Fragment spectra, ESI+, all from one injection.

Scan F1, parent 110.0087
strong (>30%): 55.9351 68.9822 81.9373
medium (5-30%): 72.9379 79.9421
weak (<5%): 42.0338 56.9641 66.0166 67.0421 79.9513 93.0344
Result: Likely inorganic or metal-containing ion. Estimated probability 0.80.

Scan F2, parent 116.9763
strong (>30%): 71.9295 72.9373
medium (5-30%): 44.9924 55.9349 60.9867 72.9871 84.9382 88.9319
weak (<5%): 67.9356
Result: Likely inorganic or metal-containing ion. Estimated probability 0.80.

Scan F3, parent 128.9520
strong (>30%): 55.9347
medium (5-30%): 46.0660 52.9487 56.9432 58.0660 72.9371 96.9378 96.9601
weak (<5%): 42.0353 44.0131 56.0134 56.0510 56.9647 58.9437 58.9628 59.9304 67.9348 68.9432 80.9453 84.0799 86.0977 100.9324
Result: Likely inorganic or metal-containing ion. Estimated probability 0.80.

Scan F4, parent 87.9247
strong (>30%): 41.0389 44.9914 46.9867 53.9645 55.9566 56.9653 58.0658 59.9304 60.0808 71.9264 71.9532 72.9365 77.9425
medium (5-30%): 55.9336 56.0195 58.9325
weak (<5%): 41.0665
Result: Likely inorganic or metal-containing ion. Estimated probability 0.65.

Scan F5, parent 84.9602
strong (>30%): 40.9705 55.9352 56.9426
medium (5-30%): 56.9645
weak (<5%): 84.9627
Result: Likely inorganic or metal-containing ion. Estimated probability 0.80.

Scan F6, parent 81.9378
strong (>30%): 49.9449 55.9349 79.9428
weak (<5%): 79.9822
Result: Likely inorganic or metal-containing ion. Estimated probability 0.80.

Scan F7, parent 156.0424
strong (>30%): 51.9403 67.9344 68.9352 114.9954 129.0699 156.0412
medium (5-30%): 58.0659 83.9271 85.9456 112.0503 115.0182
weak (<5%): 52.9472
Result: Losses from the precursor: H3PO4 to 58.0659. No formula scored well. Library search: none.

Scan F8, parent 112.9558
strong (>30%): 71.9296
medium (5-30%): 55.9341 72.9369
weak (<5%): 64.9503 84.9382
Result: Likely inorganic or metal-containing ion. Estimated probability 0.80.

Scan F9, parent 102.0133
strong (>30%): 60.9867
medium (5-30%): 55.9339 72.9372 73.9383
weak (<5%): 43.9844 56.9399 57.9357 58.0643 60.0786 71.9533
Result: Likely inorganic or metal-containing ion. Estimated probability 0.80.

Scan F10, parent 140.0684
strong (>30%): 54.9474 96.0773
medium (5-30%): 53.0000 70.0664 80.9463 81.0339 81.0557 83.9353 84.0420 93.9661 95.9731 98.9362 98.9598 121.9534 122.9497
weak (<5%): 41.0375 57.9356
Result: Best ion formula, uncertain: C5H11NNaO2+. This spectrum alone may not be enough to confirm it. Much of the strong signal is not assigned to this ion.

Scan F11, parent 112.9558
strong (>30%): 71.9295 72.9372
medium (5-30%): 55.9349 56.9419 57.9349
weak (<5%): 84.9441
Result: Likely inorganic or metal-containing ion. Estimated probability 0.80.

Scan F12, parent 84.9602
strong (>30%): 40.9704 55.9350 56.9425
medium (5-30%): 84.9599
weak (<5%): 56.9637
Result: Likely inorganic or metal-containing ion. Estimated probability 0.80.

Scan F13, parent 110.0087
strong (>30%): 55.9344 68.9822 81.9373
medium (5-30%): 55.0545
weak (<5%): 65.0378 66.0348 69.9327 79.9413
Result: Likely inorganic or metal-containing ion. Estimated probability 0.80.

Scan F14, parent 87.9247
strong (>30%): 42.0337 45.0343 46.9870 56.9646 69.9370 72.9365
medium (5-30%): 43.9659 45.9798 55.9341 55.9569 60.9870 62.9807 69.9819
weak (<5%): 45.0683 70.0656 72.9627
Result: Likely inorganic or metal-containing ion. Estimated probability 0.80.

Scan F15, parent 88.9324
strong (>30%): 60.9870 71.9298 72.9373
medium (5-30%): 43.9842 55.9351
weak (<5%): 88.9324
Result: Likely inorganic or metal-containing ion. Estimated probability 0.80.

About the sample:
Species: Homo sapiens
Mass spectrometer: 6545 Q-TOF LC/MS
Dose: 10 uL injection
Data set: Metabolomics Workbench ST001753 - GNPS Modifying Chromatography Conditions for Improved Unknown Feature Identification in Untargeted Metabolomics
